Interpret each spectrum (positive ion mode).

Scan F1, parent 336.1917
261.1591 <5> "C15H21N2O2+ (loss of C2H5NO2)", 233.1645 <14> "C14H21N2O+", 223.1075 <7> "C11H15N2O3+", 129.1020 <4> "C6H13N2O+", 120.0806 <100> "C8H10N+", 110.0712 <5> "C5H8N3+", 103.0540 <4> "C8H7+", 91.0541 <3>, 86.0963 <73> "C5H12N+", 84.0807 <10> "C5H10N+", 84.0442 <5> "C4H6NO+", 72.0807 <8> "C4H10N+", 70.0651 <19> "C4H8N+", 69.0699 <8> "C5H9+"
Annotation: Tentatively Phe-Leu-Gly, CC(C)CC(NC(=O)C(N)Cc1ccccc1)C(=O)NCC(=O)O or a related isomer (C17H25N3O4, [M+H]+). Collision energy 27.5.

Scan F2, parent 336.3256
336.3251 <23> "C22H42NO+ (precursor)", 319.2990 <46> "C22H39O+ (loss of NH3)", 123.1164 <17> "C9H15+", 121.1009 <18> "C9H13+", 109.1012 <33> "C8H13+", 97.1010 <36> "C7H13+", 95.0853 <68> "C7H11+", 93.0696 <20> "C7H9+", 83.0853 <58> "C6H11+", 81.0697 <87> "C6H9+", 69.0699 <100> "C5H9+", 67.0543 <63> "C5H7+", 57.0701 <31> "C4H9+", 55.0545 <81> "C4H7+"
Annotation: A weak lead: FA 22:2 amide, C22H41NO, [M+H]+. Collision energy 27.5.

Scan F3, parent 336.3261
336.3244 <20> "C22H42NO+ (precursor)", 319.2986 <31> "C22H39O+ (loss of NH3)", 109.1011 <42> "C8H13+", 97.1009 <34> "C7H13+", 95.0853 <94> "C7H11+", 93.0698 <32> "C7H9+", 91.0539 <23> "C7H7+", 83.0854 <54> "C6H11+", 81.0698 <99> "C6H9+", 79.0542 <28> "C6H7+", 69.0699 <100> "C5H9+", 67.0543 <87> "C5H7+", 57.0701 <37> "C4H9+", 55.0545 <96> "C4H7+"
Annotation: A weak lead: FA 22:2 amide, C22H41NO, [M+H]+. Collision energy 27.5.

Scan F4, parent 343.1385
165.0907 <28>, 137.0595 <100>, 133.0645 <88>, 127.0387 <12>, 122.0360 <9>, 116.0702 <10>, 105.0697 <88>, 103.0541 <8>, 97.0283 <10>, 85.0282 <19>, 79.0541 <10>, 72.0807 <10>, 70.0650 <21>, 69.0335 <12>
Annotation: By mass alone: 127.0387 C6H7O3+, 116.0702 C5H10NO2+, 105.0697 C8H9+, 103.0541 C8H7+, 97.0283 C5H5O2+, 85.0282 C4H5O2+, 79.0541 C6H7+, 72.0807 C4H10N+, 70.0650 C4H8N+, 69.0335 C4H5O+. No confident formula. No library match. Collision energy 27.5.

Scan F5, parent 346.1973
247.1290 <6> "C10H19N2O5+ (loss of C5H9NO)", 213.1597 <13> "C11H21N2O2+", 185.1645 <23> "C10H21N2O+", 86.0963 <93> "C5H12N+", 72.0807 <100> "C4H10N+", 55.0546 <10> "C4H7+"
Annotation: Tentatively Val-Val-Glu, CC(C)C(N)C(=O)NC(C(=O)NC(CCC(=O)O)C(=O)O)C(C)C or a related isomer (C15H27N3O6, [M+H]+). Collision energy 27.5.
Possible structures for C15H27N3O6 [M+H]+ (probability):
Val-Val-Glu, CC(C)C(N)C(=O)NC(C(=O)NC(CCC(=O)O)C(=O)O)C(C)C (42%)
Val-Glu-Val, CC(C)C(N)C(=O)NC(CCC(=O)O)C(=O)NC(C(=O)O)C(C)C (3%)
something else (55%)

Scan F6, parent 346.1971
229.1180 <12> "C10H17N2O4+", 201.1231 <70> "C9H17N2O3+", 185.0806 <44> "C9H13O4+", 156.1017 <28> "C8H14NO2+", 154.0622 <19> "C8H10O3+•", 153.0544 <40> "C8H9O3+", 141.1019 <19> "C7H13N2O+", 125.0595 <26> "C7H9O2+", 88.0392 <25> "C3H6NO2+", 86.0962 <100> "C5H12N+", 84.0807 <15> "C5H10N+", 72.0807 <43> "C4H10N+", 70.0650 <17> "C4H8N+", 69.0699 <19> "C5H9+"
Annotation: Tentatively Asp-Leu-Val, CC(C)CC(NC(=O)C(N)CC(=O)O)C(=O)NC(C(=O)O)C(C)C or a related isomer (C15H27N3O6, [M+H]+). Collision energy 27.5.
Possible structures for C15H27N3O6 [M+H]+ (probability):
Asp-Leu-Val, CC(C)CC(NC(=O)C(N)CC(=O)O)C(=O)NC(C(=O)O)C(C)C (8%)
Asp-Ile-Val, CCC(C)C(NC(=O)C(N)CC(=O)O)C(=O)NC(C(=O)O)C(C)C (7%)
something else (85%)

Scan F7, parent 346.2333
215.1385 <24> "C10H19N2O3+", 187.1437 <79> "C9H19N2O2+", 143.1176 <8> "C7H15N2O+", 142.1225 <17> "C8H16NO+", 138.0628 <13>, 137.0595 <30> "C8H9O2+", 101.0707 <28> "C4H9N2O+", 91.0540 <11> "C7H7+", 86.0962 <100> "C5H12N+", 84.0441 <13> "C4H6NO+", 74.0599 <44> "C3H8NO+", 70.0650 <11> "C4H8N+", 58.0653 <8> "C3H8N+", 56.0497 <14> "C3H6N+"
Annotation: Tentatively Thr-Leu-Ile, CCC(C)C(NC(=O)C(CC(C)C)NC(=O)C(N)C(C)O)C(=O)O or a related isomer (C16H31N3O5, [M+H]+). Collision energy 27.5.
Possible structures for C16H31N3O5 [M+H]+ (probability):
Thr-Ile-Ile, CCC(C)C(NC(=O)C(NC(=O)C(N)C(C)O)C(C)CC)C(=O)O (13%)
Thr-Ile-Leu, CCC(C)C(NC(=O)C(N)C(C)O)C(=O)NC(CC(C)C)C(=O)O (7%)
Thr-Leu-Ile, CCC(C)C(NC(=O)C(CC(C)C)NC(=O)C(N)C(C)O)C(=O)O (5%)
something else (75%)

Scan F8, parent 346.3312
346.3307 <100> "C20H44NO3+ (precursor)", 322.2851 <3>, 298.3102 <53> "C19H40NO+ (loss of CH4O2)", 122.0810 <4> "C4H12NO3+", 118.0858 <14> "C5H12NO2+", 105.0704 <3>, 89.8769 <3>, 88.0755 <87> "C4H10NO+", 74.0636 <3>, 74.0599 <17> "C3H8NO+", 71.0854 <6> "C5H11+", 58.0653 <12> "C3H8N+", 57.0700 <16> "C4H9+", 56.0497 <21> "C3H6N+"
Annotation: Tentatively N,N-bis(2-hydroxyethyl)hexadecan-1-amine oxide, CCCCCCCCCCCCCCCC[N+]([O-])(CCO)CCO or a related isomer (C20H43NO3, [M+H]+). Collision energy 27.5.
Possible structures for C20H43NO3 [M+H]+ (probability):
N,N-bis(2-hydroxyethyl)hexadecan-1-amine oxide, CCCCCCCCCCCCCCCC[N+]([O-])(CCO)CCO (59%)
something else (41%)

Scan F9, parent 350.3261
333.2991 <9> "C19H41O4+ (loss of NH3)", 258.1248 <2>, 151.0964 <47> "C6H15O4+", 133.0858 <8>, 107.0699 <6> "C4H11O3+", 89.0595 <72>, 85.1010 <31> "C6H13+", 71.0855 <74> "C5H11+", 57.0701 <100> "C4H9+"
Annotation: Tentatively 2-[2-(2-tridecoxyethoxy)ethoxy]ethanol, CCCCCCCCCCCCCOCCOCCOCCO or a related isomer (C19H40O4, [M+NH4]+). Likely class: Organooxygen compounds. Collision energy 27.5.
Possible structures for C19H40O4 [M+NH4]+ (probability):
2-[2-(2-tridecoxyethoxy)ethoxy]ethanol, CCCCCCCCCCCCCOCCOCCOCCO (58%)
2-[2-[2-(11-methyldodecoxy)ethoxy]ethoxy]ethanol, CC(C)CCCCCCCCCCOCCOCCOCCO (7%)
something else (35%)

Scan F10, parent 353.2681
261.2203 <33> "C18H29O+ (loss of C3H8O3)", 135.1167 <22> "C10H15+", 131.0853 <18> "C10H11+", 121.1009 <27> "C9H13+", 109.1010 <30> "C8H13+", 107.0852 <33> "C8H11+", 105.0698 <21> "C8H9+", 95.0853 <67> "C7H11+", 93.0697 <62> "C7H9+", 91.0540 <24> "C7H7+", 81.0697 <100> "C6H9+", 79.0541 <52> "C6H7+", 67.0542 <94> "C5H7+", 55.0545 <19> "C4H7+"
Annotation: A weak lead: MG 18:3, C21H36O4, [M+H]+. Collision energy 27.5.

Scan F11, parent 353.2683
261.2207 <54> "C18H29O+ (loss of C3H8O3)", 135.1165 <27> "C10H15+", 131.0853 <22> "C10H11+", 121.1010 <34> "C9H13+", 109.1011 <40> "C8H13+", 107.0853 <45> "C8H11+", 105.0696 <22> "C8H9+", 95.0853 <74> "C7H11+", 93.0697 <75> "C7H9+", 91.0539 <31> "C7H7+", 81.0697 <100> "C6H9+", 79.0541 <58> "C6H7+", 69.0698 <22> "C5H9+", 67.0543 <98> "C5H7+"
Annotation: A weak lead: MG 18:3, C21H36O4, [M+H]+. Collision energy 27.5.

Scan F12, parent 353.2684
261.2207 <35> "C18H29O+ (loss of C3H8O3)", 135.1168 <19> "C10H15+", 131.0851 <14> "C10H11+", 121.1008 <25> "C9H13+", 109.1010 <28> "C8H13+", 107.0853 <32> "C8H11+", 105.0695 <15> "C8H9+", 95.0853 <64> "C7H11+", 93.0697 <54> "C7H9+", 91.0540 <24> "C7H7+", 81.0697 <100> "C6H9+", 79.0540 <46> "C6H7+", 67.0542 <92> "C5H7+", 55.0545 <16> "C4H7+"
Annotation: A weak lead: MG 18:3, C21H36O4, [M+H]+. Collision energy 27.5.

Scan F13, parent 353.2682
261.2203 <43> "C18H29O+ (loss of C3H8O3)", 154.1222 <39>, 131.0853 <26> "C10H11+", 121.1009 <27> "C9H13+", 109.1007 <31> "C8H13+", 107.0852 <28> "C8H11+", 105.0694 <23> "C8H9+", 95.0851 <69> "C7H11+", 93.0696 <79> "C7H9+", 91.0540 <40> "C7H7+", 81.0696 <98> "C6H9+", 79.0540 <57> "C6H7+", 69.0697 <26> "C5H9+", 67.0542 <100> "C5H7+"
Annotation: A weak lead: MG 18:3, C21H36O4, [M+H]+. Collision energy 27.5.

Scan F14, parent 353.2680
261.2205 <45> "C18H29O+ (loss of C3H8O3)", 135.1166 <20> "C10H15+", 131.0853 <19> "C10H11+", 121.1009 <26> "C9H13+", 109.1009 <32> "C8H13+", 107.0853 <36> "C8H11+", 105.0697 <18> "C8H9+", 95.0852 <75> "C7H11+", 93.0696 <59> "C7H9+", 91.0540 <25> "C7H7+", 81.0697 <100> "C6H9+", 79.0540 <41> "C6H7+", 67.0542 <91> "C5H7+", 55.0545 <18> "C4H7+"
Annotation: A weak lead: MG 18:3, C21H36O4, [M+H]+. Collision energy 27.5.

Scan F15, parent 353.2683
261.2209 <47> "C18H29O+ (loss of C3H8O3)", 135.1167 <22> "C10H15+", 131.0853 <23> "C10H11+", 121.1009 <30> "C9H13+", 109.1010 <34> "C8H13+", 107.0854 <37> "C8H11+", 105.0697 <21> "C8H9+", 95.0853 <64> "C7H11+", 93.0697 <75> "C7H9+", 91.0540 <29> "C7H7+", 81.0697 <92> "C6H9+", 79.0541 <55> "C6H7+", 67.0543 <100> "C5H7+", 55.0546 <17> "C4H7+"
Annotation: A weak lead: MG 18:3, C21H36O4, [M+H]+. Collision energy 27.5.

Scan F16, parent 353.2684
261.2210 <34> "C18H29O+ (loss of C3H8O3)", 135.1168 <21> "C10H15+", 131.0851 <21> "C10H11+", 121.1010 <26> "C9H13+", 109.1010 <22> "C8H13+", 107.0854 <40> "C8H11+", 95.0854 <72> "C7H11+", 93.0698 <74> "C7H9+", 91.0541 <29> "C7H7+", 81.0698 <91> "C6H9+", 79.0541 <54> "C6H7+", 69.0699 <18> "C5H9+", 67.0543 <100> "C5H7+", 55.0546 <18> "C4H7+"
Annotation: A weak lead: MG 18:3, C21H36O4, [M+H]+. Collision energy 27.5.

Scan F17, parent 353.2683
261.2207 <32> "C18H29O+ (loss of C3H8O3)", 135.1165 <21> "C10H15+", 131.0849 <25> "C10H11+", 121.1009 <31> "C9H13+", 109.1009 <28> "C8H13+", 107.0855 <38> "C8H11+", 105.0695 <21> "C8H9+", 95.0853 <70> "C7H11+", 93.0697 <66> "C7H9+", 91.0542 <33> "C7H7+", 81.0697 <100> "C6H9+", 79.0540 <57> "C6H7+", 67.0542 <92> "C5H7+", 55.0544 <21> "C4H7+"
Annotation: A weak lead: MG 18:3, C21H36O4, [M+H]+. Collision energy 27.5.

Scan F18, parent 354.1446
354.1434 <29> "C19H20N3O4+ (precursor)", 310.1542 <17> "C18H20N3O2+ (loss of CO2)", 281.1276 <28> "C17H17N2O2+ (loss of C2H3NO2)", 275.1173 <21> "C18H15N2O+ (loss of CH5NO3)", 249.1014 <23> "C16H13N2O+", 225.0865 <19> "C10H13N2O4+", 175.0964 <23>, 163.0862 <41> "C9H11N2O+", 152.0703 <67> "C8H10NO2+", 150.0547 <79> "C8H8NO2+", 134.0597 <45> "C8H8NO+", 130.0648 <100> "C9H8N+", 122.0597 <14> "C7H8NO+", 83.0853 <28> "C6H11+"
Annotation: Likely formula C19H19N3O4 ([M+H]+, ion C19H20N3O4+). Collision energy 27.5.
Possible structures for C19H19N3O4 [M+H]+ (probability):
Cc1ncc(CO)c(C2NC(C(=O)O)Cc3c2[nH]c2ccccc32)c1O (46%)
Cc1ncc(CO)c(C=NC(Cc2c[nH]c3ccccc23)C(=O)O)c1O (9%)
O=C(O)C1=CC(=CC=NC(Cc2c[nH]c3ccccc23)C(=O)O)CCN1 (3%)
something else (42%)

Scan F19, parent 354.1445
354.1441 <31> "C19H20N3O4+ (precursor)", 281.1272 <21> "C17H17N2O2+ (loss of C2H3NO2)", 275.1166 <21> "C18H15N2O+ (loss of CH5NO3)", 249.1019 <24> "C16H13N2O+", 163.0862 <38> "C9H11N2O+", 152.0704 <58> "C8H10NO2+", 150.0548 <82> "C8H8NO2+", 137.0596 <26> "C8H9O2+", 134.0597 <44> "C8H8NO+", 130.0649 <100> "C9H8N+", 120.0806 <25> "C8H10N+", 86.0962 <29> "C5H12N+", 84.0806 <40> "C5H10N+", 70.0651 <63> "C4H8N+"
Annotation: Likely formula C19H19N3O4 ([M+H]+, ion C19H20N3O4+). Collision energy 27.5.
Possible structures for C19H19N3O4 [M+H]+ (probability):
Cc1ncc(CO)c(C2NC(C(=O)O)Cc3c2[nH]c2ccccc32)c1O (36%)
Cc1ncc(CO)c(C=NC(Cc2c[nH]c3ccccc23)C(=O)O)c1O (9%)
O=C(O)C1=CC(=CC=NC(Cc2c[nH]c3ccccc23)C(=O)O)CCN1 (7%)
something else (48%)

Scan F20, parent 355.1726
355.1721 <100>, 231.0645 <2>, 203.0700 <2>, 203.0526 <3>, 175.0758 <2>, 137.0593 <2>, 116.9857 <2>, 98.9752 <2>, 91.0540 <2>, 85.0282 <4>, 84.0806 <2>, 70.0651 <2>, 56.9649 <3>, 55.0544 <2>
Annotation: By mass alone: 91.0540 C7H7+, 85.0282 C4H5O2+, 84.0806 C5H10N+, 70.0651 C4H8N+, 55.0544 C4H7+. No confident formula. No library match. Collision energy 27.5.

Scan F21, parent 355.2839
355.2820 <17> "C21H39O4+ (precursor)", 263.2364 <18> "C18H31O+ (loss of C3H8O3)", 245.2255 <19> "C18H29+", 109.1012 <36> "C8H13+", 107.0854 <21> "C8H11+", 95.0854 <89> "C7H11+", 93.0698 <33> "C7H9+", 91.0542 <22> "C7H7+", 83.0853 <20> "C6H11+", 81.0698 <100> "C6H9+", 79.0540 <27> "C6H7+", 69.0699 <28> "C5H9+", 67.0543 <96> "C5H7+", 55.0545 <32> "C4H7+"
Annotation: Likely formula C21H38O4 ([M+H]+, ion C21H39O4+). Collision energy 27.5.

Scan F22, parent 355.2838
337.2726 <19> "C21H37O3+ (loss of H2O)", 263.2358 <26> "C18H31O+ (loss of C3H8O3)", 245.2257 <28> "C18H29+", 133.1006 <20> "C10H13+", 109.1011 <38> "C8H13+", 107.0854 <21> "C8H11+", 95.0853 <83> "C7H11+", 93.0696 <28> "C7H9+", 91.0540 <20> "C7H7+", 81.0697 <100> "C6H9+", 79.0542 <27> "C6H7+", 69.0698 <42> "C5H9+", 67.0543 <90> "C5H7+", 55.0546 <31> "C4H7+"
Annotation: Likely formula C21H38O4 ([M+H]+, ion C21H39O4+). Collision energy 27.5.

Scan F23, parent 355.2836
337.2732 <18> "C21H37O3+ (loss of H2O)", 263.2358 <20> "C18H31O+ (loss of C3H8O3)", 133.1007 <16> "C10H13+", 119.0853 <23> "C9H11+", 109.1009 <25> "C8H13+", 105.0697 <18> "C8H9+", 95.0853 <83> "C7H11+", 93.0696 <31> "C7H9+", 91.0539 <19> "C7H7+", 81.0697 <100> "C6H9+", 79.0539 <29> "C6H7+", 69.0699 <34> "C5H9+", 67.0542 <100> "C5H7+", 55.0546 <28> "C4H7+"
Annotation: Likely formula C21H38O4 ([M+H]+, ion C21H39O4+). Collision energy 27.5.

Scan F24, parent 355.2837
263.2359 <22> "C18H31O+ (loss of C3H8O3)", 245.2262 <18> "C18H29+", 123.1165 <18> "C9H15+", 121.1008 <20> "C9H13+", 109.1007 <27> "C8H13+", 95.0853 <74> "C7H11+", 93.0697 <29> "C7H9+", 91.0541 <18> "C7H7+", 83.0854 <18> "C6H11+", 81.0697 <100> "C6H9+", 79.0540 <28> "C6H7+", 69.0698 <28> "C5H9+", 67.0542 <83> "C5H7+", 55.0545 <28> "C4H7+"
Annotation: Likely formula C21H38O4 ([M+H]+, ion C21H39O4+). Collision energy 27.5.

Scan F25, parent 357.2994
339.2884 <38> "C21H39O3+ (loss of H2O)", 265.2520 <44> "C18H33O+ (loss of C3H8O3)", 121.1009 <51> "C9H13+", 109.1010 <34> "C8H13+", 97.1009 <33> "C7H13+", 95.0852 <74> "C7H11+", 93.0696 <43> "C7H9+", 83.0854 <73> "C6H11+", 81.0697 <72> "C6H9+", 79.0540 <42> "C6H7+", 69.0698 <100> "C5H9+", 67.0542 <69> "C5H7+", 57.0701 <33> "C4H9+", 55.0545 <77> "C4H7+"
Annotation: A weak lead: MG 18:1, C21H40O4, [M+H]+. Collision energy 27.5.

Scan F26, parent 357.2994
339.2889 <40> "C21H39O3+ (loss of H2O)", 265.2516 <33> "C18H33O+ (loss of C3H8O3)", 135.1164 <39> "C10H15+", 121.1008 <48> "C9H13+", 109.1012 <31> "C8H13+", 97.1011 <31> "C7H13+", 95.0853 <71> "C7H11+", 93.0697 <59> "C7H9+", 83.0854 <57> "C6H11+", 81.0697 <77> "C6H9+", 79.0540 <40> "C6H7+", 69.0698 <100> "C5H9+", 67.0543 <81> "C5H7+", 55.0545 <89> "C4H7+"
Annotation: A weak lead: MG 18:1, C21H40O4, [M+H]+. Collision energy 27.5.

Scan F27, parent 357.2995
339.2891 <46> "C21H39O3+ (loss of H2O)", 265.2520 <44> "C18H33O+ (loss of C3H8O3)", 135.1165 <34> "C10H15+", 121.1011 <47> "C9H13+", 109.1010 <31> "C8H13+", 97.1009 <31> "C7H13+", 95.0853 <66> "C7H11+", 93.0698 <36> "C7H9+", 83.0854 <65> "C6H11+", 81.0697 <84> "C6H9+", 79.0540 <40> "C6H7+", 69.0699 <100> "C5H9+", 67.0543 <70> "C5H7+", 55.0545 <90> "C4H7+"
Annotation: A weak lead: MG 18:1, C21H40O4, [M+H]+. Collision energy 27.5.

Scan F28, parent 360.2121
229.1179 <14> "C10H17N2O4+", 201.1231 <60> "C9H17N2O3+", 183.1125 <6> "C9H15N2O2+", 156.1018 <15> "C8H14NO2+", 141.1021 <15> "C7H13N2O+", 138.0912 <5> "C8H12NO+", 127.0386 <9> "C6H7O3+", 100.0391 <7> "C4H6NO2+", 97.0283 <5> "C5H5O2+", 88.0392 <15> "C3H6NO2+", 86.0963 <100> "C5H12N+", 85.0283 <15> "C4H5O2+", 73.0284 <6> "C3H5O2+", 69.0335 <6> "C4H5O+"
Annotation: Tentatively Asp-Leu-Ile, CCC(C)C(NC(=O)C(CC(C)C)NC(=O)C(N)CC(=O)O)C(=O)O or a related isomer (C16H29N3O6, [M+H]+). Collision energy 27.5.
Possible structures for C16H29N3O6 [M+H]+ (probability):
Asp-Ile-Ile, CCC(C)C(NC(=O)C(NC(=O)C(N)CC(=O)O)C(C)CC)C(=O)O (11%)
Asp-Leu-Ile, CCC(C)C(NC(=O)C(CC(C)C)NC(=O)C(N)CC(=O)O)C(=O)O (8%)
Asp-Leu-Leu, CC(C)CC(NC(=O)C(CC(C)C)NC(=O)C(N)CC(=O)O)C(=O)O (7%)
Asp-Ile-Leu, CCC(C)C(NC(=O)C(N)CC(=O)O)C(=O)NC(CC(C)C)C(=O)O (7%)
something else (67%)

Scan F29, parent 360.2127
229.1178 <13> "C10H17N2O4+", 201.1231 <70> "C9H17N2O3+", 156.1017 <24> "C8H14NO2+", 145.0493 <14> "C6H9O4+", 141.1020 <15> "C7H13N2O+", 135.0802 <13> "C9H11O+", 127.0388 <27> "C6H7O3+", 97.0282 <15> "C5H5O2+", 96.0806 <8> "C6H10N+", 88.0391 <20> "C3H6NO2+", 86.0963 <100> "C5H12N+", 85.0283 <40> "C4H5O2+", 69.0699 <16> "C5H9+", 69.0335 <19> "C4H5O+"
Annotation: Likely formula C16H29N3O6 ([M+H]+, ion C16H30N3O6+). Collision energy 27.5.
Possible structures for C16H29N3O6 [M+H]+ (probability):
Leu-Asp-Leu, CC(C)CC(N)C(=O)NC(CC(=O)O)C(=O)NC(CC(C)C)C(=O)O (14%)
Ile-Asp-Ile, CCC(C)C(N)C(=O)NC(CC(=O)O)C(=O)NC(C(=O)O)C(C)CC (9%)
Asp-Ile-Leu, CCC(C)C(NC(=O)C(N)CC(=O)O)C(=O)NC(CC(C)C)C(=O)O (9%)
Leu-Asp-Ile, CCC(C)C(NC(=O)C(CC(=O)O)NC(=O)C(N)CC(C)C)C(=O)O (8%)
Asp-Ile-Ile, CCC(C)C(NC(=O)C(NC(=O)C(N)CC(=O)O)C(C)CC)C(=O)O (7%)
something else (53%)

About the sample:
Organism listed for the study: Manihot esculenta
Mass spectrometer: Q Exactive
Study: Reference metabolome of Manihot esculenta, several tissues, redundant spectra removed
